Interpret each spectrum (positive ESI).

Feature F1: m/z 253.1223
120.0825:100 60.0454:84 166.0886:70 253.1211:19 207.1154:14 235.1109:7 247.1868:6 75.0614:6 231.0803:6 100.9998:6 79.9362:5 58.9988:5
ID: Losses from the precursor: CH2O2 to 207.1154. Low-mass fragments fit 60.0454 C2H6NO+. Retention time: 3.1 min.

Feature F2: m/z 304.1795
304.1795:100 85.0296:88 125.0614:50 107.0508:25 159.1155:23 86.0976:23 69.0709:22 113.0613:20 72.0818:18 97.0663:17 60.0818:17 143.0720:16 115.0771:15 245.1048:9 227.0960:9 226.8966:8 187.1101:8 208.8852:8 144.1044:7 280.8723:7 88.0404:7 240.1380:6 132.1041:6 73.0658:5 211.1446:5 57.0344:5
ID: Likely formula C15H21N5O2 ([M+H]+, ion C15H22N5O2+). This scan alone may not settle the call. Retention time: 3.2 min.
Structure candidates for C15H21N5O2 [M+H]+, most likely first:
N=C(N)NCCCC1NC(=O)C(Cc2ccccc2)NC1=O, p=0.40
other, p=0.60
Annotated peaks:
57.0344: C3H5O+
60.0818: C3H10N+
69.0709: C5H9+
72.0818: C4H10N+
73.0658: C4H9O+
85.0296: C4H5O2+
86.0976: C5H12N+
88.0404: C3H6NO2+
211.1446: C11H19N2O2+
245.1048: C12H13N4O2+
304.1795: C15H22N5O2+ precursor

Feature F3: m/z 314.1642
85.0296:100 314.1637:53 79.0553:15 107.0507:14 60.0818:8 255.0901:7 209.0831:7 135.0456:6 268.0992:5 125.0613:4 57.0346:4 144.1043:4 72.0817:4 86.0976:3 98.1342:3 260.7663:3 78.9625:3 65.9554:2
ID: Low-mass fragments fit 85.0296 C4H5O2+, 79.0553 C6H7+, 60.0818 C3H10N+. Commonly read as 85.0296 (the acylcarnitine marker), though other structures fit. Retention time: 3.2 min.

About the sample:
Organism or sample type: Mus musculus
Acquired on: Q Exactive
Dataset: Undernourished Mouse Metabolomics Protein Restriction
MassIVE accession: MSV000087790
